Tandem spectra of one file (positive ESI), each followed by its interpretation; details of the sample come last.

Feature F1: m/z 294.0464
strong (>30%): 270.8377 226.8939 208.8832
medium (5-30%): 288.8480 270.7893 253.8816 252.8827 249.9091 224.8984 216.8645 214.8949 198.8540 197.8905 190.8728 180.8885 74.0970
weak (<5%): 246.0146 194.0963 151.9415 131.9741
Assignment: Likely inorganic or metal-containing ion. Confidence 0.80. RT = 17 s

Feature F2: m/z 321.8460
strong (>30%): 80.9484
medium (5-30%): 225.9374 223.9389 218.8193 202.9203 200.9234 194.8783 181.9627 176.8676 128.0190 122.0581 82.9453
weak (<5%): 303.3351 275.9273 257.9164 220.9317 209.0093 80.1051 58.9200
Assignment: Likely inorganic or metal-containing ion. Confidence 0.80. RT = 43 s

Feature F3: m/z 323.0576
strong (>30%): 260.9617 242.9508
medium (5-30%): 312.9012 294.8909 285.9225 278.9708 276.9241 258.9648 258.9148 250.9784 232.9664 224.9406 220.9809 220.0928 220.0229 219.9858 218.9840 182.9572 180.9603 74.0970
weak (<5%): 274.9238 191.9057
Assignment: Likely inorganic or metal-containing ion. Confidence 0.80. RT = 35 s

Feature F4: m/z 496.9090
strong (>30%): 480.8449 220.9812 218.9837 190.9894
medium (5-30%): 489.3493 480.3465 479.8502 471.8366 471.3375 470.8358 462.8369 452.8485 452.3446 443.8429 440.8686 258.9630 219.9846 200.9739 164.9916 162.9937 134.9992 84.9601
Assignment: Likely inorganic or metal-containing ion. Confidence 0.80. RT = 34 s

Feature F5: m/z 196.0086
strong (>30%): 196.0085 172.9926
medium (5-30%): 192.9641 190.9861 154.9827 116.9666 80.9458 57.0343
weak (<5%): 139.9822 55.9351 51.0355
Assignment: Likely inorganic or metal-containing ion. Confidence 0.80. RT = 22 s

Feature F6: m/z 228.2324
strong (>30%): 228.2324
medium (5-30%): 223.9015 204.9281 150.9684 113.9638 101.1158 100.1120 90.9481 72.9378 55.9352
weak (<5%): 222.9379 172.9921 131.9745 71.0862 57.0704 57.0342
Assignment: Small ions: 100.1120 C6H14N+, 71.0862 C5H11+, 57.0704 C4H9+, 57.0342 C3H5O+. No confident formula. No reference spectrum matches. RT = 18 s

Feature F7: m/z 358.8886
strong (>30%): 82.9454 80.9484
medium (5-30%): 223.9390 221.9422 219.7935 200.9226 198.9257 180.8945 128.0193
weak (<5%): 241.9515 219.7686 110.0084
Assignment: Likely inorganic or metal-containing ion. Confidence 0.80. RT = 43 s

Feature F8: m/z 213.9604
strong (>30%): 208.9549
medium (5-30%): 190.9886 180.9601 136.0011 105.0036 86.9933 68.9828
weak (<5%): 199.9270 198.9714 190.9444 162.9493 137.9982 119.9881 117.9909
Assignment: Likely inorganic or metal-containing ion. Confidence 0.80. RT = 41 s

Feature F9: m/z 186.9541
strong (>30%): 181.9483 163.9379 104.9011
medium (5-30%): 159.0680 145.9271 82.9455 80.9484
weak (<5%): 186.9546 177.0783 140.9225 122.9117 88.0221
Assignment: Likely inorganic or metal-containing ion. Confidence 0.80. RT = 43 s

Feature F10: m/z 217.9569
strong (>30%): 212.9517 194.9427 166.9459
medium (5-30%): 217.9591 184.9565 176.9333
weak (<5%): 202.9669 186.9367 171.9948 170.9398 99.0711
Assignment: Likely inorganic or metal-containing ion. Confidence 0.80. RT = 19 s

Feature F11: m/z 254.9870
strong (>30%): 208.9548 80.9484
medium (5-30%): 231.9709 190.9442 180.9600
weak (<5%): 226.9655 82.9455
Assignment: Likely inorganic or metal-containing ion. Confidence 0.80. RT = 42 s

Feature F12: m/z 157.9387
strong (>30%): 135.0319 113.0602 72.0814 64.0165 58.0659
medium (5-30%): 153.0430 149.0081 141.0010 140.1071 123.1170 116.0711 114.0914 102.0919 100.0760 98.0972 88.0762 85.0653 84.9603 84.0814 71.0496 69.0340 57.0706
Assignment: No confident formula. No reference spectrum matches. RT = 44 s

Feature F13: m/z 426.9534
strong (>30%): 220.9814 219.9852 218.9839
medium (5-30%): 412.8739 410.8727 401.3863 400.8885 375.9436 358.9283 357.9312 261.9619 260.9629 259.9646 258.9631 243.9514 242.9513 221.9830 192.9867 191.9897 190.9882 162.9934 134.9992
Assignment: Likely inorganic or metal-containing ion. Confidence 0.80. RT = 34 s

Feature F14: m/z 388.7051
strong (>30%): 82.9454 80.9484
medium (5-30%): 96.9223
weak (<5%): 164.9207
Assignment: Likely inorganic or metal-containing ion. Confidence 0.80. RT = 43 s

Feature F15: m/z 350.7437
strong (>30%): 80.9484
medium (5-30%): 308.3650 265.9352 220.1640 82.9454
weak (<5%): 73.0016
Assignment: Likely inorganic or metal-containing ion. Confidence 0.65. RT = 45 s

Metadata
Source given for the study: environmental samples
Acquired on: Q Exactive HF
Preparation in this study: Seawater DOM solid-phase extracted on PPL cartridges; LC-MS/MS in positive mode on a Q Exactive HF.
This injection: extract: PPL solid-phase extraction; material: seawater dissolved organic matter; method: LC-MS/MS positive mode, Q Exactive HF; setting: ocean cast 43
Dataset: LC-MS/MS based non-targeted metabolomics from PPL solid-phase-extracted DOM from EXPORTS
Keywords: DOM, LC-MS/MS
